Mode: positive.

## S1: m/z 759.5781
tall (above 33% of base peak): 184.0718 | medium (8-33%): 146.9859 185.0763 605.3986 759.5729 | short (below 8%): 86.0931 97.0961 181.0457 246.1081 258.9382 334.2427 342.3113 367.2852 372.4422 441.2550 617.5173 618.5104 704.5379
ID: Tentatively the lipid SM 40:6;O2 (C45H81N2O6P, [M+H-H2O]+). Estimated probability 0.64. Retention time: 10.6 min.
Peak formulas, by exact mass: 759.5729 C45H80N2O5P+ precursor; 704.5379 C42H75NO5P+ (C3H5N lost); 184.0718 C5H15NO4P+

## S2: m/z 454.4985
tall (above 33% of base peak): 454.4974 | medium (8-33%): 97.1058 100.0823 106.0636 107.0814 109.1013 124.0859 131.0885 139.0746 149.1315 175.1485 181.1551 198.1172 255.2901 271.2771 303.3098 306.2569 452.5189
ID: Ion formula probably C30H64NO+. Some main peaks are unassigned, so the spectrum may be mixed. Retention time: 10.7 min.

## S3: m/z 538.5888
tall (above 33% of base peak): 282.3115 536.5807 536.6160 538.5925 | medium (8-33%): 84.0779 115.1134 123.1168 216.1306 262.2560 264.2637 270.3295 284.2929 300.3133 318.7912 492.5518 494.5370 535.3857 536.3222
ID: Ion formula probably C36H76NO+. This scan alone may not settle the call. Some main peaks are unassigned, so the spectrum may be mixed. Retention time: 11.0 min.

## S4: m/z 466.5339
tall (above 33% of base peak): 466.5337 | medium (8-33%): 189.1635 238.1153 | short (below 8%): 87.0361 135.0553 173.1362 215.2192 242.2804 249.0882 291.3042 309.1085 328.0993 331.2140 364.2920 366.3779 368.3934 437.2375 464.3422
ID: Ion formula probably C32H68N+. Retention time: 13.1 min.

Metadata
Sample origin: Pseudomonas aeruginosa
Instrument: maXis
Sample metadata: strain: PA14; treatment: no bicarbonate (control)
Project: Bicarbonate and Pseudomonas 3D
